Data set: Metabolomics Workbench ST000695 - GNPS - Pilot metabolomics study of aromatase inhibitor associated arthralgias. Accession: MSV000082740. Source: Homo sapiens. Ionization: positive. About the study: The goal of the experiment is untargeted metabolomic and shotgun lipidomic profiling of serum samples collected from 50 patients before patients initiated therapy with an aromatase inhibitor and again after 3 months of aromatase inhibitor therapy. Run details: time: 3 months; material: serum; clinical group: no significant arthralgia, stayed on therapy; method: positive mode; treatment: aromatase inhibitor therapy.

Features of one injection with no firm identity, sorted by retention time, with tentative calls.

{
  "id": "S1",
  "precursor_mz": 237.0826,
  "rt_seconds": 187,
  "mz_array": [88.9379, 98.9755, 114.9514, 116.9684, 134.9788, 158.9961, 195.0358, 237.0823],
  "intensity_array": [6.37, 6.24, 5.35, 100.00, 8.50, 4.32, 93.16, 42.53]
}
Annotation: Probably not a sample metabolite as such: calcium adduct ion, CaC8H21O3S+. (p = 0.93)

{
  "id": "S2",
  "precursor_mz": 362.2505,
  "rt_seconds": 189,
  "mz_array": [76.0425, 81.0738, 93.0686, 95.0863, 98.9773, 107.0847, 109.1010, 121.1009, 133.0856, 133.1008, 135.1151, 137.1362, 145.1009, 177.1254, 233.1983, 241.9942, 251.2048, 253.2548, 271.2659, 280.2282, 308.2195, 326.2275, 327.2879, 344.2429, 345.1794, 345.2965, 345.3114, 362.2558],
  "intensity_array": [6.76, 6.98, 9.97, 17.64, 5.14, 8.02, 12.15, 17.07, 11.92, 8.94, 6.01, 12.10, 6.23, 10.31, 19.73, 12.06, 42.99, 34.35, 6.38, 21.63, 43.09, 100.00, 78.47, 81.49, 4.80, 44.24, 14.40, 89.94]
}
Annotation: Ion formula probably C18H36NO6+. A better scan would help confirm this.

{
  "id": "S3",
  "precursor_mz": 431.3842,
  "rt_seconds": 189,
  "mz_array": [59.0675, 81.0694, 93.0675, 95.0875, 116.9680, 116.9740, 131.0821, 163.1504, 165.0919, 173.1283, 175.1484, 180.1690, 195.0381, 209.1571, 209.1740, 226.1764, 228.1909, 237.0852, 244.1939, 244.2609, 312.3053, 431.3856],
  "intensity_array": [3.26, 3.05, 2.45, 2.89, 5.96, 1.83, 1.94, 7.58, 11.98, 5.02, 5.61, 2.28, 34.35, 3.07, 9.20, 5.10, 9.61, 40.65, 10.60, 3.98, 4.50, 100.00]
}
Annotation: Ion formula probably C29H51O2+. A better scan would help confirm this.

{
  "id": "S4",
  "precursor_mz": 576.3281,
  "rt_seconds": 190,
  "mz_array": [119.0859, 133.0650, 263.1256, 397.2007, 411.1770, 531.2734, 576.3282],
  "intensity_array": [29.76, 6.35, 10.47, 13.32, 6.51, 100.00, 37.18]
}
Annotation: Neutral losses: C2H7N to 531.2734. By mass alone: 119.0859 C9H11+.

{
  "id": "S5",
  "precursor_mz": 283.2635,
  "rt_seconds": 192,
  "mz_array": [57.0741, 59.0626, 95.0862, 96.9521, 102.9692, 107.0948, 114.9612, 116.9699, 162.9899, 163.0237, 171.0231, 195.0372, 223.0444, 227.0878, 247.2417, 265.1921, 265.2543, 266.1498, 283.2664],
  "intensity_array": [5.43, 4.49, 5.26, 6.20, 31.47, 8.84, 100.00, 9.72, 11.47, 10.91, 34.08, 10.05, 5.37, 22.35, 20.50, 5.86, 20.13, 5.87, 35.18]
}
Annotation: Ion formula C18H35O2+; adduct and structure open. Some main peaks are unassigned, so the spectrum may be mixed.

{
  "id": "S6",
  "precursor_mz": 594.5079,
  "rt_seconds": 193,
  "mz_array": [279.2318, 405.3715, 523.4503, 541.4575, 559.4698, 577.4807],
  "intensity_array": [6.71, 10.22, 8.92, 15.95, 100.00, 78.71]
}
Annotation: Likely formula C36H64O5 ([M+NH4]+, ion C36H68NO5+). (p = 0.87).
Fragment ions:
  279.2318: C18H31O2+
  405.3715: C27H49O2+ (C9H19NO3 lost)
  523.4503: C36H59O2+ (H9NO3 lost)
  559.4698: C36H63O4+ (H2O + NH3 lost)
  577.4807: C36H65O5+ (NH3 lost)

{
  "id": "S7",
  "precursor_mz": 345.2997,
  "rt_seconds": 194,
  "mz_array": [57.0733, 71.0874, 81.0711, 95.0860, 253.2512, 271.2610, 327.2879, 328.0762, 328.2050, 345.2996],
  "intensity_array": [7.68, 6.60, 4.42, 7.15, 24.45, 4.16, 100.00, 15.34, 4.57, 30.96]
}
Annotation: A weak lead: MG 17:0, C20H40O4, [M+H]+. (p = 0.62).
Fragment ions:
  81.0711: C6H9+
  95.0860: C7H11+
  253.2512: C17H33O+ (C3H8O3 lost)
  327.2879: C20H39O3+ (H2O lost)
  345.2996: C20H41O4+ precursor

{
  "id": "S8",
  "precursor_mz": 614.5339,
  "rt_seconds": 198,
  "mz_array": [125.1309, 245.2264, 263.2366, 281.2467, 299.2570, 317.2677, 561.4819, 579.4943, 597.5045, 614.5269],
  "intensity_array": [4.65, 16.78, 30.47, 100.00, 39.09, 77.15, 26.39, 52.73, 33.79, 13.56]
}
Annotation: Likely formula C36H68O6 ([M+NH4]+, ion C36H72NO6+). (p = 0.90).
Fragment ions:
  245.2264: C18H29+
  263.2366: C18H31O+
  281.2467: C18H33O2+
  299.2570: C18H35O3+
  317.2677: C18H37O4+

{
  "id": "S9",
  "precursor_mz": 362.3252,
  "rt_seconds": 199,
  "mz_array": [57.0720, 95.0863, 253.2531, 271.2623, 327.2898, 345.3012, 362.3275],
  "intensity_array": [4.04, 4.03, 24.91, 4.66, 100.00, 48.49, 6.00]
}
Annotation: Probably MG 17:0, C20H40O4, as [M+NH4]+. (p = 0.83).
Fragment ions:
  95.0863: C7H11+
  253.2531: C17H33O+ (C3H11NO3 lost)
  271.2623: C17H35O2+ (C3H9NO2 lost)
  327.2898: C20H39O3+ (H2O + NH3 lost)
  345.3012: C20H41O4+ (NH3 lost)
  362.3275: C20H44NO4+ precursor

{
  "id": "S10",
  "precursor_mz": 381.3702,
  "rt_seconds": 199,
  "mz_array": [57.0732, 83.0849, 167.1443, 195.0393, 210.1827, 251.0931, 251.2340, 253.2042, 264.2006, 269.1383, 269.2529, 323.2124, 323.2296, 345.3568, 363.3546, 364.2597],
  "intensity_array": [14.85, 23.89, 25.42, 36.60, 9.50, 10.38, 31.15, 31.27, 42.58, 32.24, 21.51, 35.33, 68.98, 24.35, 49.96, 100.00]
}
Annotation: By mass alone: 167.1443 C11H19O+, 83.0849 C6H11+.

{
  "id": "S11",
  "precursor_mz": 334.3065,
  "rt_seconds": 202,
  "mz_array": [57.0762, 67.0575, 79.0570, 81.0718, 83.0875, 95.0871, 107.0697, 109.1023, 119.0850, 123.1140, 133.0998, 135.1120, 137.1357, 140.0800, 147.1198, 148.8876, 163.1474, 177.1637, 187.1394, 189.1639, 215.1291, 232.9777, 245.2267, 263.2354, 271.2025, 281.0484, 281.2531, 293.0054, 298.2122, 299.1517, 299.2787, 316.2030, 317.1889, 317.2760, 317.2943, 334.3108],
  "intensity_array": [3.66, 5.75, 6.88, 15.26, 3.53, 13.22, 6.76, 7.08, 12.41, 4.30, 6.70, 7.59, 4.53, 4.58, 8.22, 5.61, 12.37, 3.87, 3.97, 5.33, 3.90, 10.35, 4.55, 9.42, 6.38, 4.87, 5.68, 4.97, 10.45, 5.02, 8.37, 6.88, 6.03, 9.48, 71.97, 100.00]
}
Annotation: Ion formula C22H40NO+; adduct and structure open. A better scan would help confirm this.

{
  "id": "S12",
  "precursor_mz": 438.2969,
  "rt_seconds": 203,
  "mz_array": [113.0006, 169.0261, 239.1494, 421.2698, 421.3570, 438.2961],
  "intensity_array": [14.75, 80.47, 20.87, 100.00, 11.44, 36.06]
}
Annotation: Formula candidates: C21H45NO6P+ 0.55. Assuming C21H45NO6P+: peaks explained: 421.2698 C21H42O6P+, 169.0261 C4H10O5P+, 113.0006 CH6O4P+.

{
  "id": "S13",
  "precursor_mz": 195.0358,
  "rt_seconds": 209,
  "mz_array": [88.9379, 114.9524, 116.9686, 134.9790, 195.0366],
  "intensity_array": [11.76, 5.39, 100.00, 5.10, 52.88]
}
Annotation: Reads as inorganic or metal-containing ion. (p = 0.80)

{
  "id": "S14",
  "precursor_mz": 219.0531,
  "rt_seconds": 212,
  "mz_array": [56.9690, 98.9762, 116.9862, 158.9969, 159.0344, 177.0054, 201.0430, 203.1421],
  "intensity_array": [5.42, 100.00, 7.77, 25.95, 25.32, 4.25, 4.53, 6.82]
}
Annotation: Reads as metal adduct ion. (p = 0.60)

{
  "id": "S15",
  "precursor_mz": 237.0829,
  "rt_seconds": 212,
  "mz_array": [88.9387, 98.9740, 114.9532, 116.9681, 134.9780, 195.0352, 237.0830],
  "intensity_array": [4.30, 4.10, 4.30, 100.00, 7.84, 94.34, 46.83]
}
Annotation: Probably not a sample metabolite as such: calcium adduct ion, CaC8H21O3S+. (p = 0.93)

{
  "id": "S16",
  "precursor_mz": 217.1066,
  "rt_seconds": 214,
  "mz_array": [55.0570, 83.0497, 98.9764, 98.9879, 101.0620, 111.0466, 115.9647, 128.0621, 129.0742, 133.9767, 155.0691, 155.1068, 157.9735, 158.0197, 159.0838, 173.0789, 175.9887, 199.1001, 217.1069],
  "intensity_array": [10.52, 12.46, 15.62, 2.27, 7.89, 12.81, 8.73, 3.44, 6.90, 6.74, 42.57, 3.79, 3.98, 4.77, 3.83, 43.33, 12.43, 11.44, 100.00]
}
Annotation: Ion formula probably C10H17O5+. A better scan would help confirm this.
